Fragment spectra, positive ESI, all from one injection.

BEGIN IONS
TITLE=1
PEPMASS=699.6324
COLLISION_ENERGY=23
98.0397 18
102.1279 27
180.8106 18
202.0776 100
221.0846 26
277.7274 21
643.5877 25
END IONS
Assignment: Best ion formula, uncertain: C42H84NO6+. The selected precursor is its M+1 isotope peak. Observed at 9.1 min.

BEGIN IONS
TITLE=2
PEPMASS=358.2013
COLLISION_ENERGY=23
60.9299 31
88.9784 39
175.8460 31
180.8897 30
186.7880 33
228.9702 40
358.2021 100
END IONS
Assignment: Best ion formula, uncertain: C21H28NO4+. This scan alone may not settle the call. Observed at 9.1 min.

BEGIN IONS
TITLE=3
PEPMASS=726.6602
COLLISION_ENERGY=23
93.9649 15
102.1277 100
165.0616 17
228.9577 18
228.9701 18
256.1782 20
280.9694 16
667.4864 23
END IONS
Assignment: Best ion formula, uncertain: C44H88NO6+. Observed at 9.1 min.

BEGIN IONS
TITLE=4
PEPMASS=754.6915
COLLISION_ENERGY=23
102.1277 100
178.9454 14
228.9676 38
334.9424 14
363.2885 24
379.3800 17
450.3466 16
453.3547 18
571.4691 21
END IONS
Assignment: Best ion formula, uncertain: C46H92NO6+. Estimated probability 0.88. Observed at 9.2 min.
Peaks:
m/z 363.2885 C23H39O3+

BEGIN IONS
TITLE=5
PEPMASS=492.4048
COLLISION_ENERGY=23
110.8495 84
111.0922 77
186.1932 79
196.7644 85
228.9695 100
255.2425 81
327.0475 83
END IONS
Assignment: Best ion formula, uncertain: C30H54NO4+. This scan alone may not settle the call. Much of the strong signal is not assigned to this ion. Observed at 9.2 min.

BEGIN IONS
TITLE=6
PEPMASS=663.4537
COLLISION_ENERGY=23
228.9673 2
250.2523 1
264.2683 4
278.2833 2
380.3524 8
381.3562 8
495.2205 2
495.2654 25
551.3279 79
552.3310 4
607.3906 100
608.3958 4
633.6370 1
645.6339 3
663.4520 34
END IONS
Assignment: [M+H]+ of C42H63O4P, probably Tris(2,4-di-tert-butylphenyl)phosphate, CC(C)(C)c1ccc(OP(=O)(Oc2ccc(C(C)(C)C)cc2C(C)(C)C)Oc2ccc(C(C)(C)C)cc2C(C)(C)C)c(C(C)(C)C)c1. Class: Organic phosphoric acids and derivatives. Estimated probability 0.78. Observed at 9.2 min.
Peaks:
m/z 663.4520 C42H64O4P+ precursor
m/z 607.3906 C38H56O4P+ (loss of C4H8)
m/z 551.3279 C34H48O4P+
m/z 495.2654 C30H40O4P+
Chance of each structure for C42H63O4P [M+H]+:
Tris(2,4-di-tert-butylphenyl)phosphate, CC(C)(C)c1ccc(OP(=O)(Oc2ccc(C(C)(C)C)cc2C(C)(C)C)Oc2ccc(C(C)(C)C)cc2C(C)(C)C)c(C(C)(C)C)c1 0.78
other 0.22

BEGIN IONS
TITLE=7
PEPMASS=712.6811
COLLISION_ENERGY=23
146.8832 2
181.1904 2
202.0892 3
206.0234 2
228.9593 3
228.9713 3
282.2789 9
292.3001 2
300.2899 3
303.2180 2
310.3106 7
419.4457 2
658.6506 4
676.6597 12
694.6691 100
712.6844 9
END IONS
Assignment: Composition C44H90NO5+; not identified further. Class: Sphingolipids. Estimated probability 1.00. Observed at 9.2 min.
Peaks:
m/z 712.6844 C44H90NO5+ precursor
m/z 694.6691 C44H88NO4+ (loss of H2O)
m/z 676.6597 C44H86NO3+ (loss of 2 H2O)
m/z 658.6506 C44H84NO2+ (loss of 3 H2O)
m/z 310.3106 C20H40NO+
m/z 282.2789 C18H36NO+

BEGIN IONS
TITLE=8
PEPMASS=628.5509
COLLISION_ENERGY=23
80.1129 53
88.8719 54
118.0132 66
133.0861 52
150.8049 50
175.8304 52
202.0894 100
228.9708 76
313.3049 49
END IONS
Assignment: Best ion formula, uncertain: C37H74NO6+. This scan alone may not settle the call. Much of the strong signal is not assigned to this ion. Observed at 9.2 min.

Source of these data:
Organism or sample type: Homo sapiens
Instrument: Thermo Orbitrap Exploris 240
Preparation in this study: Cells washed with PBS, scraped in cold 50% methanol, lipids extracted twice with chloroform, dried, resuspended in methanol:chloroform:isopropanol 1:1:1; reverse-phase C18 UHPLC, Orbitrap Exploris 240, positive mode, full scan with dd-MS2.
Sample metadata: treatment: HCMV infection (TB40/E-GFP); time: 24 hours post infection; strain: HFF-hTERT fibroblasts; material: cultured fibroblast cells; sample source: Primary human fibroblast cells (HFF)
Dataset: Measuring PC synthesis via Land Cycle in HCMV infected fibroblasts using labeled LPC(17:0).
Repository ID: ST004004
